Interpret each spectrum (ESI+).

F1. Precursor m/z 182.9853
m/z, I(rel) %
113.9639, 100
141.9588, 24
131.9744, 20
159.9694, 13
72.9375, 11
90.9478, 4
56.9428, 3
Likely inorganic or metal-containing ion. Observed at 4.9 min.

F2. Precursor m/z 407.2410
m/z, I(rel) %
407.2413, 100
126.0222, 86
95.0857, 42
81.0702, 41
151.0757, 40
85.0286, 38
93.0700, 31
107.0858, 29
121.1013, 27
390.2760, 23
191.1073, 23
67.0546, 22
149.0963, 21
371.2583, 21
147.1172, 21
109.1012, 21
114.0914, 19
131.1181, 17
Small ions: 151.0757 C9H11O2+, 149.0963 C10H13O+, 147.1172 C11H15+, 131.1181 C6H15N2O+, 114.0914 C6H12NO+, 109.1012 C8H13+, 107.0858 C8H11+, 95.0857 C7H11+, 93.0700 C7H9+, 85.0286 C4H5O2+, 81.0702 C6H9+, 67.0546 C5H7+. Observed at 4.7 min.

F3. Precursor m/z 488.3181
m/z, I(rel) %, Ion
299.2585, 100, C18H35O3+
81.0701, 22, C6H9+
95.0857, 20, C7H11+
300.2617, 20, 
165.0913, 19, C10H13O2+
488.3177, 15, C27H47NNaO3S+ precursor
109.1014, 14, C8H13+
86.0967, 14, C5H12N+
155.0107, 12, 
67.0547, 12, C5H7+
132.1020, 11, C6H14NO2+
69.0704, 10, C5H9+
293.2480, 10, C19H33O2+
123.1170, 10, C9H15+
83.0857, 8, C6H11+
93.0700, 7, C7H9+
57.0704, 7, C4H9+
264.2699, 7, C18H34N+
[M+Na]+ of C27H47NO3S; a weak lead is CSCCNC(=O)CCC(C)C1CCC2C3CCC4CC(O)CCC4(C)C3CC(O)C12C or something close to it. Class: Steroids and steroid derivatives. Another ion of the same compound would help confirm this. Observed at 4.9 min.

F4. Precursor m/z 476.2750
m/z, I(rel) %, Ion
433.2332, 100, C19H39NaO7P+
313.2740, 58, C19H37O3+
151.0757, 32, C9H11O2+
120.9664, 29, 
415.2226, 27, C19H37NaO6P+
195.0030, 26, C3H9NaO6P+
306.2793, 25, C20H36NO+
176.9924, 22, C3H7NaO5P+
149.0962, 22, C10H13O+
109.1014, 21, C8H13+
434.2367, 20, 
95.0858, 20, C7H11+
191.1071, 19, C12H15O2+
476.2754, 19, C21H44NNaO7P+ precursor
165.0914, 16, C10H13O2+
189.1275, 15, C13H17O+
121.1014, 14, 
81.0701, 14, C6H9+
Likely the lipid LPE 16:0 (C21H44NO7P, [M+Na]+). Observed at 5.1 min.

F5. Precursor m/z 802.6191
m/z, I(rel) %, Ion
357.2792, 100, C24H37O2+
358.2825, 24, 
339.2687, 13, C24H35O+
215.1797, 7, C16H23+
375.2899, 6, C24H39O3+
135.1169, 5, C10H15+
195.1381, 5, C12H19O2+
410.3264, 4, C24H44NO4+
221.1539, 4, C14H21O2+
321.2580, 4, C24H33+
243.2110, 4, C18H27+
175.1483, 4, C13H19+
81.0701, 4, C6H9+
161.1326, 4, 
247.1696, 4, 
149.1327, 3, 
229.1953, 3, 
189.1639, 3, 
[2M+NH4]+ of C24H40O4; a weak lead is ChenoDeoxyCholic acid, CC(CCC(=O)O)C1CCC2C3C(O)CC4CC(O)CCC4(C)C3CCC12C or something close to it. Class: Steroids and steroid derivatives. Another ion of the same compound would help confirm this. Observed at 4.8 min.

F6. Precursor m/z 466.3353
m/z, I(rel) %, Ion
75.0266, 100, C3H7S+
430.3142, 45, C27H44NOS+
92.0530, 18, C3H10NS+
104.1071, 14, C5H14NO+
431.3177, 13, 
339.2687, 10, C24H35O+
321.2580, 9, C24H33+
174.0949, 8, C8H16NOS+
215.1798, 8, C16H23+
135.1169, 6, C10H15+
161.1327, 6, C12H17+
448.3247, 5, C27H46NO2S+
107.0856, 5, C8H11+
121.1013, 5, 
147.1170, 5, C11H15+
95.0857, 5, C7H11+
201.1640, 4, C15H21+
229.1956, 4, 
[M+H]+ of C27H47NO3S; a weak lead is CSCCNC(=O)CCC(C)C1CCC2C3CCC4CC(O)CCC4(C)C3CC(O)C12C or something close to it. Observed at 4.9 min.
Ranked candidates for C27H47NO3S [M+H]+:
- CSCCNC(=O)CCC(C)C1CCC2C3CCC4CC(O)CCC4(C)C3CC(O)C12C (43%)
- CSCCNC(=O)CCC(C)C1CCC2C3C(O)CC4CC(O)CCC4(C)C3CCC12C (19%)
- something else (38%)

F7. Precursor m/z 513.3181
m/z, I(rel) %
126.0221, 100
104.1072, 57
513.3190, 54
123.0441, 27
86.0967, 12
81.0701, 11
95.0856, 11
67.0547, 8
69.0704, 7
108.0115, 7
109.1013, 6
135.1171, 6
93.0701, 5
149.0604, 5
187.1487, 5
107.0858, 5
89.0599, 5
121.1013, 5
Ranked ion formulas (unconfirmed): C27H49N2O3S2+ (100% of fragment height). Small ions: 135.1171 C10H15+, 123.0441 C7H7O2+, 109.1013 C8H13+, 107.0858 C8H11+, 104.1072 C5H14NO+, 95.0856 C7H11+, 93.0701 C7H9+, 89.0599 C4H9O2+, 86.0967 C5H12N+, 81.0701 C6H9+, 69.0704 C5H9+, 67.0547 C5H7+. Commonly read as 104.1072 (choline), though other structures fit. Observed at 5.1 min.

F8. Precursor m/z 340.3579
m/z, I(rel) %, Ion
340.3579, 100, C22H46NO+ precursor
149.0963, 15, 
95.0857, 12, C7H11+
81.0701, 10, C6H9+
107.0857, 10, C8H11+
189.1276, 9, 
135.1169, 9, C10H15+
282.2799, 9, C18H36NO+
93.0701, 8, C7H9+
109.1014, 8, C8H13+
150.0997, 7, 
69.0703, 6, C5H9+
121.1014, 5, 
67.0546, 5, C5H7+
83.0858, 5, C6H11+
275.2006, 5, 
273.1856, 4, 
133.1013, 4, 
Ion formula probably C22H46NO+. Observed at 4.7 min.
Ranked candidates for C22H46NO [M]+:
- CCCCCCCCCC[N+](C)(C)CCCCCCCCC(C)=O (in silico) (10%)
- something else (90%)

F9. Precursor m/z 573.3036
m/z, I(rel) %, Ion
313.2741, 100, C19H37O3+
155.0106, 31, C3H8O5P+
314.2774, 22, 
57.0704, 14, C4H9+
98.9843, 11, H4O4P+
71.0859, 10, C5H11+
95.0856, 9, C7H11+
85.1014, 9, C6H13+
81.0702, 7, C6H9+
83.0858, 6, C6H11+
109.1013, 5, C8H13+
69.0703, 4, C5H9+
67.0547, 4, 
Likely the lipid LPI 16:0 (C25H49O12P, [M+H]+). Observed at 5.0 min.

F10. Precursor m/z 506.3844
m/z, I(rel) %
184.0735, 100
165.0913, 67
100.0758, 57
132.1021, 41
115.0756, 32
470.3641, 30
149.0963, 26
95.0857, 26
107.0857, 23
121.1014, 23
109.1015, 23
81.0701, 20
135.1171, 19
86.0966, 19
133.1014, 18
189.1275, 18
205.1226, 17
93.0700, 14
Neutral losses: 2 H2O to 470.3641. Small ions: 165.0913 C10H13O2+, 149.0963 C10H13O+, 135.1171 C10H15+, 133.1014 C10H13+, 132.1021 C6H14NO2+, 115.0756 C6H11O2+, 109.1015 C8H13+, 107.0857 C8H11+, 100.0758 C5H10NO+, 95.0857 C7H11+, 93.0700 C7H9+, 86.0966 C5H12N+, 81.0701 C6H9+. Observed at 4.9 min.

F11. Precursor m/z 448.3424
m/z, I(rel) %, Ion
395.2950, 100, C27H39O2+
320.2954, 56, C21H38NO+
211.1483, 54, C16H19+
269.1903, 50, 
100.0758, 36, 
396.2982, 31, 
95.0856, 25, C7H11+
109.1014, 24, C8H13+
209.1327, 23, C16H17+
129.0701, 21, C10H9+
413.3053, 17, C27H41O3+
169.1017, 15, C13H13+
107.0856, 15, C8H11+
93.0698, 14, C7H9+
377.2846, 14, C27H37O+
313.2161, 14, 
97.1014, 14, C7H13+
251.1797, 13, 
Ion formula probably C27H46NO4+. Observed at 4.7 min.

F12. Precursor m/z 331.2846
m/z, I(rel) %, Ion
149.0600, 100, 
97.1013, 20, C7H13+
69.0703, 19, C5H9+
83.0858, 18, C6H11+
81.0701, 17, C6H9+
95.0856, 15, C7H11+
263.2372, 14, C18H31O+
245.2267, 12, C18H29+
109.1013, 10, C8H13+
111.1170, 9, C8H15+
121.1013, 9, 
135.1170, 8, C10H15+
67.0546, 8, C5H7+
55.0548, 7, C4H7+
150.0633, 7, 
57.0704, 7, C4H9+
149.1327, 7, C11H17+
105.0337, 7, 
C19H39O4+; most likely C19H38O4 as [M+H]+. No structure assigned. Observed at 4.9 min.
Ranked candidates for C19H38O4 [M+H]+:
- methyl 9,18-dihydroxyoctadecanoate, COC(=O)CCCCCCCC(O)CCCCCCCCCO (14%)
- methyl 10,18-dihydroxyoctadecanoate, COC(=O)CCCCCCCCC(O)CCCCCCCCO (13%)
- methyl 9,10-dihydroxyoctadecanoate, CCCCCCCCC(O)C(O)CCCCCCCC(=O)OC (4%)
- something else (69%)

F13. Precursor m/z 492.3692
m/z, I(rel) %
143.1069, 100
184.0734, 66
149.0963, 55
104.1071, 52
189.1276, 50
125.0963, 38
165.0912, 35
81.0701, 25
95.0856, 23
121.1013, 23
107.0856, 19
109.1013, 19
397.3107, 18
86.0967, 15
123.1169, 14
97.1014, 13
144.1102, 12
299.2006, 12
Small ions: 165.0912 C10H13O2+, 149.0963 C10H13O+, 143.1069 C8H15O2+, 125.0963 C8H13O+, 123.1169 C9H15+, 109.1013 C8H13+, 107.0856 C8H11+, 104.1071 C5H14NO+, 97.1014 C7H13+, 95.0856 C7H11+, 86.0967 C5H12N+, 81.0701 C6H9+. Commonly read as 104.1071 (choline), though other structures fit. Observed at 4.9 min.

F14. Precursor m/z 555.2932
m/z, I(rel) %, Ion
155.0106, 100, C3H8O5P+
313.2737, 52, C19H37O3+
98.9843, 28, H4O4P+
95.0856, 27, C7H11+
57.0705, 21, C4H9+
81.0701, 19, C6H9+
71.0859, 16, C5H11+
109.1013, 15, C8H13+
314.2776, 14, 
83.0857, 14, C6H11+
206.1177, 12, 
67.0547, 12, C5H7+
107.0856, 11, C8H11+
104.1070, 10, 
85.1013, 10, C6H13+
84.0809, 9, 
69.0703, 9, C5H9+
109.0285, 9, C6H5O2+
Likely the lipid LPI 16:0 (C25H49O12P, [M+H-H2O]+). Observed at 5.0 min.

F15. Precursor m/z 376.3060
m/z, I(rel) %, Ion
187.1331, 100, C10H19O3+
71.0495, 99, C4H7O+
155.1068, 99, C9H15O2+
173.1174, 94, C9H17O3+
109.1013, 69, C8H13+
81.0701, 64, C6H9+
241.1803, 52, 
67.0546, 50, C5H7+
125.0963, 40, C8H13O+
177.1276, 39, C12H17O+
203.1280, 34, C10H19O4+
159.1171, 34, C12H15+
95.0857, 33, C7H11+
135.1170, 31, C10H15+
277.2167, 29, C18H29O2+
71.0859, 27, C5H11+
93.0700, 26, C7H9+
97.1014, 25, C7H13+
C20H42NO5+; most likely C20H38O5 as [M+NH4]+. No structure assigned. Observed at 4.8 min.

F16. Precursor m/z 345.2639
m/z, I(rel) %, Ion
277.2166, 100, C18H29O2+
121.1013, 49, 
309.2431, 39, C19H33O3+
135.1170, 37, C10H15+
95.0857, 30, C7H11+
81.0701, 24, C6H9+
67.0546, 18, C5H7+
278.2198, 17, 
109.1013, 16, C8H13+
93.0700, 16, C7H9+
259.2062, 15, C18H27O+
107.0857, 12, C8H11+
83.0857, 12, C6H11+
69.0702, 11, C5H9+
149.1327, 11, C11H17+
79.0545, 10, C6H7+
133.1014, 9, C10H13+
147.1172, 9, C11H15+
Tentatively the lipid FA 18:1;O3 methyl ester (C19H36O5, [M+H]+). Observed at 4.9 min.

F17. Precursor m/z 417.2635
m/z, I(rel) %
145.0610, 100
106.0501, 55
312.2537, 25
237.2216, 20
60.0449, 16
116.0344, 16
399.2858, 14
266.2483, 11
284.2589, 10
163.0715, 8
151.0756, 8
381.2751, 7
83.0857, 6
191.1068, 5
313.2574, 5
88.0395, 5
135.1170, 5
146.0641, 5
Small ions: 151.0756 C9H11O2+, 145.0610 C5H9N2O3+, 116.0344 C4H6NO3+, 106.0501 C3H8NO3+, 83.0857 C6H11+, 60.0449 C2H6NO+. Observed at 5.0 min.

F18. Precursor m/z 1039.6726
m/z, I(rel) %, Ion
104.1071, 100, C5H14NO+
184.0735, 88, C5H15NO4P+
86.0966, 20, C5H12N+
520.3402, 7, 
60.0813, 6, C3H10N+
125.0000, 6, C2H6O4P+
105.1105, 5, 
185.0769, 4, 
Ion formula probably C52H101N2O14P2+. Observed at 4.9 min.

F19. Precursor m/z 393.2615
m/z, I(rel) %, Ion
393.2616, 100, C21H38NaO5+ precursor
85.0286, 17, C4H5O2+
335.2219, 4, 
175.1121, 3, C12H15O+
376.2590, 3, 
131.1180, 3, 
81.0701, 3, C6H9+
149.0234, 3, 
114.0915, 3, 
95.0857, 2, C7H11+
121.1015, 2, 
135.0807, 2, C9H11O+
107.0857, 2, C8H11+
93.0700, 2, C7H9+
67.0546, 2, C5H7+
189.1275, 2, C13H17O+
135.1169, 2, C10H15+
150.0270, 2, 
C21H38NaO5+; most likely C21H38O5 as [M+Na]+. No structure assigned. Another ion of the same compound would help confirm this. Observed at 4.9 min.

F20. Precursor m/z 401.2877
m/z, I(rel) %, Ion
401.2878, 100, C20H42NaO6+ precursor
115.0367, 48, C3H8NaO3+
85.0286, 3, C4H5O2+
309.2406, 3, C17H34NaO3+
123.1169, 1, 
Ion formula probably C20H42NaO6+. Observed at 5.0 min.

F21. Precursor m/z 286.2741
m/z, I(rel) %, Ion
286.2742, 100, C17H36NO2+ precursor
256.2637, 40, C16H34NO+
268.2638, 25, C17H34NO+
219.1384, 19, 
95.0856, 16, C7H11+
201.1275, 16, 
60.0449, 13, C2H6NO+
81.0701, 13, C6H9+
121.0650, 9, 
173.1328, 9, 
240.2687, 9, C16H34N+
135.0806, 9, 
251.1645, 9, 
57.0704, 8, C4H9+
257.2680, 7, 
83.0858, 6, C6H11+
71.0858, 6, C5H11+
93.0700, 6, C7H9+
C17H36NO2+; most likely C17H35NO2 as [M+H]+. No structure assigned. Observed at 4.7 min.

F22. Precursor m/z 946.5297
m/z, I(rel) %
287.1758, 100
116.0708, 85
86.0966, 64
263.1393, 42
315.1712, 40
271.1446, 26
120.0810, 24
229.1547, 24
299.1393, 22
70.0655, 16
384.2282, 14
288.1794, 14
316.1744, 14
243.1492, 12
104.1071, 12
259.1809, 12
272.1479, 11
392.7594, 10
Small ions: 120.0810 C8H10N+, 116.0708 C5H10NO2+, 104.1071 C5H14NO+, 86.0966 C5H12N+, 70.0655 C4H8N+. Commonly read as 120.0810 (phenylalanine immonium), 86.0966 (leucine or isoleucine immonium), 70.0655 (proline immonium), though other structures fit. Observed at 4.8 min.

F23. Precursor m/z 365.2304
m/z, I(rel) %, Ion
365.2304, 100, C19H34NaO5+ precursor
349.2354, 5, 
95.0857, 3, C7H11+
317.2124, 3, 
81.0701, 3, C6H9+
209.1150, 3, C10H18NaO3+
109.1015, 2, C8H13+
299.2006, 2, 
135.1171, 1, C10H15+
75.0267, 1, 
107.0858, 1, C8H11+
265.1418, 1, C13H22NaO4+
57.0705, 1, C4H9+
151.1119, 1, C10H15O+
67.0547, 1, C5H7+
173.1323, 1, C13H17+
271.2068, 1, C19H27O+
121.1014, 1, 
Ion formula probably C19H34NaO5+. Observed at 5.0 min.

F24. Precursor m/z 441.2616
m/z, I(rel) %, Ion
155.0107, 100, C3H8O5P+
98.9843, 41, H4O4P+
85.0286, 38, C4H5O2+
173.0212, 12, C3H10O6P+
229.0476, 12, C6H14O7P+
95.0857, 10, C7H11+
69.0703, 10, C5H9+
83.0858, 10, C6H11+
97.1014, 8, C7H13+
81.0702, 8, C6H9+
60.0813, 7, 
57.0705, 7, C4H9+
121.1014, 6, 
109.1014, 6, C8H13+
135.1171, 6, C10H15+
67.0547, 5, C5H7+
107.0857, 4, C8H11+
123.1170, 4, C9H15+
Tentatively the lipid LPG O-14:1 (C20H41O8P, [M+H]+). Observed at 4.9 min.

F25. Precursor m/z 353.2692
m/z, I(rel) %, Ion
81.0701, 100, C6H9+
261.2216, 89, C18H29O+
95.0856, 84, C7H11+
67.0547, 61, C5H7+
93.0700, 58, C7H9+
121.1013, 54, 
243.2111, 50, C18H27+
135.1170, 45, C10H15+
107.0856, 44, C8H11+
149.1328, 40, C11H17+
109.1013, 39, C8H13+
79.0545, 33, C6H7+
173.1327, 29, C13H17+
163.1483, 29, C12H19+
131.0858, 28, C10H11+
145.1014, 27, C11H13+
159.1170, 25, C12H15+
161.1327, 23, C12H17+
Tentatively the lipid MG 18:3 (C21H36O4, [M+H]+). Observed at 4.9 min.

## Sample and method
Species: Mus musculus
Acquired on: Q Exactive
Method: C18 positive mode DDA Q Exactive
Material: feces
Data set: Maternal Infant Mouse Antibiotics
